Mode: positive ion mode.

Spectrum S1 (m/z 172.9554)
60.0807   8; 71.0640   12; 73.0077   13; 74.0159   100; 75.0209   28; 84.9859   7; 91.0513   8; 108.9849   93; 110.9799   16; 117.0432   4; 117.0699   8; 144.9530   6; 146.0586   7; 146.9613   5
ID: Ion formula probably C7H3Cl2O+. Possibly formed in the source. Eluted at 112 s.

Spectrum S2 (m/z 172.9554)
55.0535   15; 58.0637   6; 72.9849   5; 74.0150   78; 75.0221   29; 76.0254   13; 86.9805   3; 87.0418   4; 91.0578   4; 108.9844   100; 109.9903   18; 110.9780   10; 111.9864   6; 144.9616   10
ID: Ion formula probably C7H3Cl2O+. Eluted at 109 s.
Possible structures for C7H4Cl2O2 [M+H-H2O]+ (probability): 2,6-dichlorobenzoic acid, O=C(O)c1c(Cl)cccc1Cl, p=45%; other, p=55%
Peaks: 144.9616 C6H3Cl2+; 72.9849 C3H2Cl+

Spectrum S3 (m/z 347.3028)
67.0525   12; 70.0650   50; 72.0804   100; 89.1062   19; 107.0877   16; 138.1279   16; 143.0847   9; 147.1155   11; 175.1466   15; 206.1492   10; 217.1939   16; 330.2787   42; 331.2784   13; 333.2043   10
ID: Ion formula probably C22H39N2O+. Eluted at 113 s.
Peaks: 330.2787 C22H36NO+; 217.1939 C16H25+; 175.1466 C13H19+; 147.1155 C11H15+; 143.0847 C11H11+; 138.1279 C9H16N+; 89.1062 C4H13N2+; 72.0804 C4H10N+; 70.0650 C4H8N+; 67.0525 C5H7+

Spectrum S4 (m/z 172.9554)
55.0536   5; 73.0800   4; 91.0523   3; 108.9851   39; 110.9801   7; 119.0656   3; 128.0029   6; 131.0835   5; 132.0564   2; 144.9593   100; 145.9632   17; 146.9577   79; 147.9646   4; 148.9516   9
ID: Likely inorganic or metal-containing ion. Eluted at 109 s.

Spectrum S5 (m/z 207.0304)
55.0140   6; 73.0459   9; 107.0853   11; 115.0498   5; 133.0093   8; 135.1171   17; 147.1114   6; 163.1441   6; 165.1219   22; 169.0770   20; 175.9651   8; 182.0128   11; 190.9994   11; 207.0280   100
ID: Unassigned. Eluted at 114 s.

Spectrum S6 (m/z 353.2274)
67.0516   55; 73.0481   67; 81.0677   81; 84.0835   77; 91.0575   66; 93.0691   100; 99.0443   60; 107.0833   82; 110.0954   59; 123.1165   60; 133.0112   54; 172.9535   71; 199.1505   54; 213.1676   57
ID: Ion formula probably C18H34NaO5+. This scan alone may not settle the call. Eluted at 112 s.

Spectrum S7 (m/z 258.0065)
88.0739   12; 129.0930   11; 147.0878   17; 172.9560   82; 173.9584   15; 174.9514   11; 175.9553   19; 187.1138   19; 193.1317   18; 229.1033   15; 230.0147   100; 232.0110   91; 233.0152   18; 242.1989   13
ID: Ion formula probably C11H10Cl2NO2+. Much of the strong signal is not assigned to this ion. Eluted at 109 s.

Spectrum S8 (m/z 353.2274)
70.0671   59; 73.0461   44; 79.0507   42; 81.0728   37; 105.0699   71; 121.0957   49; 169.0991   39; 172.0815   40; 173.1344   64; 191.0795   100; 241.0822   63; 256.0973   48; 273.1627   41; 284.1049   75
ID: Ion formula probably C18H34NaO5+. This scan alone may not settle the call. Much of the strong signal is not assigned to this ion. Eluted at 111 s.

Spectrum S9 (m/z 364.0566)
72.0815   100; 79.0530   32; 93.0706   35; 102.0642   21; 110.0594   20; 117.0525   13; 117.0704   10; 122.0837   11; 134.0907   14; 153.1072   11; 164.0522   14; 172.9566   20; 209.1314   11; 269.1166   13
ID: Fragments with one fitting formula: 93.0706 C7H9+, 72.0815 C4H10N+. Eluted at 109 s.

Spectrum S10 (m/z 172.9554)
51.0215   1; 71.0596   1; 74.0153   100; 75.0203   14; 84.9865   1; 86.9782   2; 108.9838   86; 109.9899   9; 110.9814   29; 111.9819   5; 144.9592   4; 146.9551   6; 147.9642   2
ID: Ion formula probably C7H3Cl2O+. Eluted at 111 s.
Possible structures for C7H4Cl2O2 [M+H-H2O]+ (probability): 2,6-dichlorobenzoic acid, O=C(O)c1c(Cl)cccc1Cl, p=45%; other, p=55%

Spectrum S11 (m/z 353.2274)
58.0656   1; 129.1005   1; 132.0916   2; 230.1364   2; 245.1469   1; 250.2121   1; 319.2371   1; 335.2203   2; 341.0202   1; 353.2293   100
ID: Fragments with one fitting formula: 58.0656 C3H8N+. Eluted at 111 s.

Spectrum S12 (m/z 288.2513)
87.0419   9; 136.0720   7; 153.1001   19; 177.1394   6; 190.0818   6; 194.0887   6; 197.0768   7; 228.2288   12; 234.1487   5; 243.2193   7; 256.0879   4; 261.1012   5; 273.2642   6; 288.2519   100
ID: The ion is C16H34NO3+. This scan alone may not settle the call. Eluted at 111 s.

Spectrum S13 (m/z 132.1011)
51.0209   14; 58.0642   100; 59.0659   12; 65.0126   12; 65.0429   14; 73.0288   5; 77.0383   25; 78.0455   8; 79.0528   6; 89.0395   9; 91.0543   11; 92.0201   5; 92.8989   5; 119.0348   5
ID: Likely formula C6H13NO2 ([M+H]+, ion C6H14NO2+). This scan alone may not settle the call. Eluted at 108 s.
Peaks: 79.0528 C6H7+; 73.0288 C3H5O2+; 58.0642 C3H8N+

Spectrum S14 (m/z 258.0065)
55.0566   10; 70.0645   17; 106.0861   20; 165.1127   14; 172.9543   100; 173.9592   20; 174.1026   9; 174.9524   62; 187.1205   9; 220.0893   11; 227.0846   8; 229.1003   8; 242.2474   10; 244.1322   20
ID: Ion formula probably C11H10Cl2NO2+. This scan alone may not settle the call. Much of the strong signal is not assigned to this ion. Eluted at 109 s.

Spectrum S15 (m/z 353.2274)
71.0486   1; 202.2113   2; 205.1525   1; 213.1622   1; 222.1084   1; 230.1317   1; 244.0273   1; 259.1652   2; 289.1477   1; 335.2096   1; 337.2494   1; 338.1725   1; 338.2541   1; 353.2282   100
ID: Ion formula probably C18H34NaO5+. This scan alone may not settle the call. Eluted at 112 s.

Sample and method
Sample origin: Antarctic bacteria
Mass spectrometer: Agilent QTOF
Study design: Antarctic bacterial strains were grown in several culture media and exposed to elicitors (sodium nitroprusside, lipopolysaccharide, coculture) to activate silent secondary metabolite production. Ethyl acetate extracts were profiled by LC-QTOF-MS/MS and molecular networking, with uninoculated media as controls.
Sample: medium: YEME; treatment: sodium nitroprusside (SNP)
Dataset: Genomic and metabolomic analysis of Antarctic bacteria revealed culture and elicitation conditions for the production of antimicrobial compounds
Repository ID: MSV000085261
